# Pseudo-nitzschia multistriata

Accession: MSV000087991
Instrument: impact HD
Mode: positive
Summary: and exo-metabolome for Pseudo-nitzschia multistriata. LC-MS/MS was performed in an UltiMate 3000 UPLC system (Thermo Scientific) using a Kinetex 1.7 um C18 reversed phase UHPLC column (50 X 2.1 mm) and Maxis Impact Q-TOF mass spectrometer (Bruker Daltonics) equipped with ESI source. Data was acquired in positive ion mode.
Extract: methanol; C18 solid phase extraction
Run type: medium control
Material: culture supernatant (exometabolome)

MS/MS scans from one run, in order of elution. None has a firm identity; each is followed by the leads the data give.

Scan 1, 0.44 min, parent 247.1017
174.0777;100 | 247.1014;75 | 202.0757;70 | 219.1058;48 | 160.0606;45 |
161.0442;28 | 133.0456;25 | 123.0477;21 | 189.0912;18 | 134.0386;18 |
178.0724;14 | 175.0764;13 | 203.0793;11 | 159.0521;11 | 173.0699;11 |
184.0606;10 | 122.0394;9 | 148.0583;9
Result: Losses from the precursor: CO to 219.1058.

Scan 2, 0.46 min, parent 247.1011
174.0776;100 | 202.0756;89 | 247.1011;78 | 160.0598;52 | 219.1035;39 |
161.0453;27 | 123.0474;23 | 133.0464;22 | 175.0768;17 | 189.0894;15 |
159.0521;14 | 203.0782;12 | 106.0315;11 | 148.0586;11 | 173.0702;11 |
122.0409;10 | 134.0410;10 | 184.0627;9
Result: No annotation.

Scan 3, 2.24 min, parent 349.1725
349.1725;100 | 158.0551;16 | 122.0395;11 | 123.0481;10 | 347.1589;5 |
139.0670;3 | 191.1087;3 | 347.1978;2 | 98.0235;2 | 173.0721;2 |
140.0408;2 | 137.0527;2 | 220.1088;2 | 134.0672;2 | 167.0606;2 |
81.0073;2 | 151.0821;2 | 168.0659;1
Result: Fragments with one fitting formula: 168.0659 C8H10NO3+, 98.0235 C4H4NO2+.

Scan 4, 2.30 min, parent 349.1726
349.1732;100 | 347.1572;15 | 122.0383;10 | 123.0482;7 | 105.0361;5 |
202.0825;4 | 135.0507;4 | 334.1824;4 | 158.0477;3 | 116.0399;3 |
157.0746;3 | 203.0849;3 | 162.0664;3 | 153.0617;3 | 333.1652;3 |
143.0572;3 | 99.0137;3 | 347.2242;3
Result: Not annotated.

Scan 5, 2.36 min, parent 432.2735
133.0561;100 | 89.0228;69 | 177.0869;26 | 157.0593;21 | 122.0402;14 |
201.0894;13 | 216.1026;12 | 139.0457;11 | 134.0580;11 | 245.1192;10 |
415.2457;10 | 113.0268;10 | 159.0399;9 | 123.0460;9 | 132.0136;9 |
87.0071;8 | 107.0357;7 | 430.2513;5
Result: Fragments with one fitting formula: 107.0357 C4H3N4+, 89.0228 C3H5O3+, 87.0071 C3H3O3+.

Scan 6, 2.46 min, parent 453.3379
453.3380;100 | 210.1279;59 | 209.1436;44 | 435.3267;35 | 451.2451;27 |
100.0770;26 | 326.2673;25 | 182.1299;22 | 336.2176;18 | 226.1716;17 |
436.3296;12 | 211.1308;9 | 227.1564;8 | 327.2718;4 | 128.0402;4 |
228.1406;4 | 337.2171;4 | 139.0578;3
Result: Best ion formula, uncertain: C30H45O3+. This scan alone may not settle the call. Some main peaks are unassigned, so the spectrum may be mixed.

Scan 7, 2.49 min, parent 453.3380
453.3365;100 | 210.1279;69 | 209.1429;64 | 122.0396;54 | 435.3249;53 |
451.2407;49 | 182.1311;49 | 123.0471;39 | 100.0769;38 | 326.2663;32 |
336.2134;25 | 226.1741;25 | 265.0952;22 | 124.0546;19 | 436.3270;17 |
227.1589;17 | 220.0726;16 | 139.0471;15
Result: Best ion formula, uncertain: C30H45O3+. This scan alone may not settle the call. Some main peaks are unassigned, so the spectrum may be mixed.

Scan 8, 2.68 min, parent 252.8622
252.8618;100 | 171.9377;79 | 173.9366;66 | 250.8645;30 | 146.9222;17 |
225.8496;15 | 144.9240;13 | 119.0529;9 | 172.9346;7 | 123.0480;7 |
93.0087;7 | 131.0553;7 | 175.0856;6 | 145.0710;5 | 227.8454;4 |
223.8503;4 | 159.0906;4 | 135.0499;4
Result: Likely inorganic or metal-containing ion. Estimated probability 0.80.

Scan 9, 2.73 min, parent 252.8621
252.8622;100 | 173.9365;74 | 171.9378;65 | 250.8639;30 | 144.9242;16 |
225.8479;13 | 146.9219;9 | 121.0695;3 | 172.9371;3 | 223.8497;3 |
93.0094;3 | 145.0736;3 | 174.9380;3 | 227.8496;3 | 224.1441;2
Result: Likely inorganic or metal-containing ion. Estimated probability 0.80.

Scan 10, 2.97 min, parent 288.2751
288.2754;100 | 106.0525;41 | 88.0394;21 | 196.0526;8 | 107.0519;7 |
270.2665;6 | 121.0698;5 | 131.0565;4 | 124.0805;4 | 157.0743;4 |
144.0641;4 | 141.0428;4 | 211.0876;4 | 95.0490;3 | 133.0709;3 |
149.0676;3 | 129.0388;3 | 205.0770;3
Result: Fragments with one fitting formula: 88.0394 C3H6NO2+.

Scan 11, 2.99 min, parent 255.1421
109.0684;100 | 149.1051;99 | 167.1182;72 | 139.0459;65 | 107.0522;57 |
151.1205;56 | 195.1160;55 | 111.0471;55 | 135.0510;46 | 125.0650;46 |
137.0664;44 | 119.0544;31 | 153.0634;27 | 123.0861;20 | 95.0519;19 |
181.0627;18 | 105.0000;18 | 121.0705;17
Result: Unknown.

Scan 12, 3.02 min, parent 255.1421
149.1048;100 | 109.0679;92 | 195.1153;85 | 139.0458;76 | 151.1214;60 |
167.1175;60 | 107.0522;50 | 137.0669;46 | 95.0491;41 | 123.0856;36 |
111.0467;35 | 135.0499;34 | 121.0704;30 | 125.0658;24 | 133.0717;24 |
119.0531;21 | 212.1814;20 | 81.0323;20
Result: Fragments with one fitting formula: 95.0491 C6H7O+.

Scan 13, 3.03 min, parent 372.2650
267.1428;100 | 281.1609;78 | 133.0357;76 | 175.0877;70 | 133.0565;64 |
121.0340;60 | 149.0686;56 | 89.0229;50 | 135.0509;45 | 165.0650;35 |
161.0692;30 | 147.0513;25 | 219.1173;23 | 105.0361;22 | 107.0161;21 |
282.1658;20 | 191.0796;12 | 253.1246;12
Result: Fragments with one fitting formula: 89.0229 C3H5O3+.

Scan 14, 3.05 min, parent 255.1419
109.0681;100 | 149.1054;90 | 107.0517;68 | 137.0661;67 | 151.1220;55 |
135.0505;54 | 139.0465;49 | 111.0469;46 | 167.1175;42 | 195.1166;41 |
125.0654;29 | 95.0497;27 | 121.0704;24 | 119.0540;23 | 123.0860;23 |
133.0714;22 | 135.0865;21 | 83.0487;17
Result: Fragments with one fitting formula: 83.0487 C5H7O+.

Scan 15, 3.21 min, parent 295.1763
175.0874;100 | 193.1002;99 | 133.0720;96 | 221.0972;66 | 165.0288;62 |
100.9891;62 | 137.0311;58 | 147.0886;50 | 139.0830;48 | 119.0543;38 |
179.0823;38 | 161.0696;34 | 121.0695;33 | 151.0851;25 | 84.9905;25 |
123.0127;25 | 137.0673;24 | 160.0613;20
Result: Unknown.

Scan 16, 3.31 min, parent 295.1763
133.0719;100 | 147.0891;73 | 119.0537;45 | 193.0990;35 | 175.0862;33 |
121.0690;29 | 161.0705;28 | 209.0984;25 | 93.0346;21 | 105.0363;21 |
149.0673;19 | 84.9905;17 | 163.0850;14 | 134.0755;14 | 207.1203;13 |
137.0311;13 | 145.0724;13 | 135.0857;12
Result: Fragments with one fitting formula: 161.0705 C9H9N2O+.

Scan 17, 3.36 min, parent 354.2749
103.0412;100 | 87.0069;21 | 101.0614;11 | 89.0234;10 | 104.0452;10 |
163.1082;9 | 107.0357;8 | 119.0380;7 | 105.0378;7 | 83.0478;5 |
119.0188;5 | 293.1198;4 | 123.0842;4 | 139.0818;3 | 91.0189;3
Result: Fragments with one fitting formula: 163.1082 C6H15N2O3+, 89.0234 C3H5O3+.

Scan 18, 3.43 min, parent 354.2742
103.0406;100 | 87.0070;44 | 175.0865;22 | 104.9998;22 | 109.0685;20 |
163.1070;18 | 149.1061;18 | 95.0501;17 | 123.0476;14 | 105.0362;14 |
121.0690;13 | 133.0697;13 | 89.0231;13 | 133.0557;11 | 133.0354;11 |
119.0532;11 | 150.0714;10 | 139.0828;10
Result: Fragments with one fitting formula: 89.0231 C3H5O3+.

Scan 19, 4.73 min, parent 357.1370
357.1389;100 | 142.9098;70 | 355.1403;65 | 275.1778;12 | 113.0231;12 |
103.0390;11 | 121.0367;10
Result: Fragments with one fitting formula: 113.0231 C5H5O3+, 103.0390 C4H7O3+.

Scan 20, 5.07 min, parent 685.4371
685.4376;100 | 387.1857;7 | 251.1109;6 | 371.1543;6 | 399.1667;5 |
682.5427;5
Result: The ion is C42H63NaO4P+. Another ion of the same compound would help confirm this.

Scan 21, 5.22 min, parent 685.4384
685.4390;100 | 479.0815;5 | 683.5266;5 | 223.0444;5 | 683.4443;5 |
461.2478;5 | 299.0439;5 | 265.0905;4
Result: The ion is C42H63NaO4P+. Another ion of the same compound would help confirm this.

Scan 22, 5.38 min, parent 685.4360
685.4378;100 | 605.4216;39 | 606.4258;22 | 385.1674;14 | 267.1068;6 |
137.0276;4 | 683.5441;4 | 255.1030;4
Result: Best ion formula, uncertain: C42H63NaO4P+. Another ion of the same compound would help confirm this.

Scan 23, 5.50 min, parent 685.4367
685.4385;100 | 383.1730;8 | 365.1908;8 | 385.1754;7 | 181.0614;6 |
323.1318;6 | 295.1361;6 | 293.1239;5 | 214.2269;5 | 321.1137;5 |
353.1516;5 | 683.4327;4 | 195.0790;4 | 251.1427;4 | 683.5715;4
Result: The ion is C42H63NaO4P+. Another ion of the same compound would help confirm this.

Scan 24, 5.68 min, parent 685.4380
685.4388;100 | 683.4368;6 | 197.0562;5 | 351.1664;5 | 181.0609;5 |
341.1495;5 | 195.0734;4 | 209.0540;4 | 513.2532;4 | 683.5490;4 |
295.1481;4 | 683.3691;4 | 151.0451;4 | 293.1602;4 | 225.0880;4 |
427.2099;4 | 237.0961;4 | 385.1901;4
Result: The ion is C42H63NaO4P+. Another ion of the same compound would help confirm this.

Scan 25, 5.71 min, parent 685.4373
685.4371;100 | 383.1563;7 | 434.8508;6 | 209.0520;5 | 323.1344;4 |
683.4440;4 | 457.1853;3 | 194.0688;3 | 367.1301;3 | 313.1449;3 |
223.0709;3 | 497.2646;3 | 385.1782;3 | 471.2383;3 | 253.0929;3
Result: Best ion formula, uncertain: C42H63NaO4P+. Another ion of the same compound would help confirm this.
